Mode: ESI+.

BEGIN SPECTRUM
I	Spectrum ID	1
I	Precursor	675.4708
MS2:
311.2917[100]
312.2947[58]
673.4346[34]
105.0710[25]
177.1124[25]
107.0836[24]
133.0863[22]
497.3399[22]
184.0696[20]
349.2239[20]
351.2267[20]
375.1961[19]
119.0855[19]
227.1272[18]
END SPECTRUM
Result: Small ions: 133.0863 C6H13O3+, 119.0855 C9H11+. Often a marker: 133.0863 (polyethylene glycol unit); isomers are possible. RT 7.0 min.

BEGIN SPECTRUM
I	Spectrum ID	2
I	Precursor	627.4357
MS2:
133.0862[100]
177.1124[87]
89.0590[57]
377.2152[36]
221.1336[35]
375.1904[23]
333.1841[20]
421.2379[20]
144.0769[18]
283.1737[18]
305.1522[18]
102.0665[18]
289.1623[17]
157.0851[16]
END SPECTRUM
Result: Small ions: 133.0862 C6H13O3+, 89.0590 C4H9O2+. Often a marker: 133.0862 (polyethylene glycol unit), 89.0590 (polyethylene glycol unit); isomers are possible. RT 7.3 min.

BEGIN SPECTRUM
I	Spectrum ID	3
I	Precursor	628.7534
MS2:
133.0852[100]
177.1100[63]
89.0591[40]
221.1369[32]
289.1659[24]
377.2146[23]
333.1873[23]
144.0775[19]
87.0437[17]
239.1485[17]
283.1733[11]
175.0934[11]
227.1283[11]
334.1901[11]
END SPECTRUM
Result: Small ions: 89.0591 C4H9O2+, 87.0437 C4H7O2+. Often a marker: 89.0591 (polyethylene glycol unit); isomers are possible. RT 7.3 min.

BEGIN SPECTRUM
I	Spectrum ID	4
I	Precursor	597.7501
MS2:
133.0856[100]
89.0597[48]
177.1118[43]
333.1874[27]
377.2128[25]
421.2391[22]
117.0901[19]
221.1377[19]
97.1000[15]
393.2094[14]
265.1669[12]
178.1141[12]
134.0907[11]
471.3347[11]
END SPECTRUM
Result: Small ions: 89.0597 C4H9O2+. Often a marker: 89.0597 (polyethylene glycol unit); isomers are possible. RT 7.4 min.

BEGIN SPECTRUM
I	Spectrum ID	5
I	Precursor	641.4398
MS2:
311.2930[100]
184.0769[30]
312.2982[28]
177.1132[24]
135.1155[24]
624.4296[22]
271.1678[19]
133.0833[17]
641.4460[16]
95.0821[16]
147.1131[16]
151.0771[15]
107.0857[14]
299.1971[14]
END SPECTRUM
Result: Small ions: 107.0857 C8H11+. RT 7.0 min.

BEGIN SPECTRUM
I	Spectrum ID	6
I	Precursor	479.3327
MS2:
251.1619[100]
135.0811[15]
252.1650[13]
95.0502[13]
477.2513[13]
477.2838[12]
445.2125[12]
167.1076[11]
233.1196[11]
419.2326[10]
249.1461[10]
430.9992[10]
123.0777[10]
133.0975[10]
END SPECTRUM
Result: Small ions: 167.1076 C10H15O2+, 135.0811 C9H11O+. RT 3.9 min.

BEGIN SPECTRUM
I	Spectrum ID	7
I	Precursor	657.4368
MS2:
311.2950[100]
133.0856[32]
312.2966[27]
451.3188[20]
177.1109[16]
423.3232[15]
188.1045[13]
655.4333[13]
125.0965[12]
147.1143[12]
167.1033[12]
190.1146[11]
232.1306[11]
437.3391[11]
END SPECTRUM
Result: Small ions: 125.0965 C8H13O+. RT 7.1 min.

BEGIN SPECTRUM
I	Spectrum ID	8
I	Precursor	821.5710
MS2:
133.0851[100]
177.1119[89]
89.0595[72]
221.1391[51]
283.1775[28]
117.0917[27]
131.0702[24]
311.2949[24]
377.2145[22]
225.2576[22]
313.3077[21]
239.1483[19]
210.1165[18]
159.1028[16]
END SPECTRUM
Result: Small ions: 117.0917 C6H13O2+, 89.0595 C4H9O2+. Often a marker: 89.0595 (polyethylene glycol unit); isomers are possible. RT 7.4 min.

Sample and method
Organism: Homo sapiens
MS platform: maXis
Side: Right
Time: lab visit
Extract: methanol 100%
Clinical group: transplant recipients, chronic illness
Treatment: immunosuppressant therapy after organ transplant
Material: hand skin swab
Method: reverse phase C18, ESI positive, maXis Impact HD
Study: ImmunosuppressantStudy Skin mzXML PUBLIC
